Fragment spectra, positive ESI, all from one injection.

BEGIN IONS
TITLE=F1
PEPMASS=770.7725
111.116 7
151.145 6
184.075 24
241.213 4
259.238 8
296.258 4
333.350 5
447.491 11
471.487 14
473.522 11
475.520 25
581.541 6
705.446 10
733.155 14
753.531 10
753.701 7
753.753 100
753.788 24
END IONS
Best ion formula, uncertain: C52H100NO2+. Observed at 11.5 min.

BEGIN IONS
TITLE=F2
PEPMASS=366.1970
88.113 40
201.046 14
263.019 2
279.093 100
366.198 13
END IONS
Small ions: 88.113 C5H14N+. Tentative formulas, best first: C25H24N3+, score 0.17. Observed at 13.9 min.

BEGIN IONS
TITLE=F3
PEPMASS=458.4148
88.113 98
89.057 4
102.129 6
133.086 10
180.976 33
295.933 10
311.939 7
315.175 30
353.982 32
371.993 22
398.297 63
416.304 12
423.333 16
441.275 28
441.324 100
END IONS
Small ions: 102.129 C6H16N+, 88.113 C5H14N+. Observed at 14.2 min.

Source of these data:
Sample origin: Homo sapiens
Time: visit 3
Material: plasma
Clinical group: metabolic syndrome
Title: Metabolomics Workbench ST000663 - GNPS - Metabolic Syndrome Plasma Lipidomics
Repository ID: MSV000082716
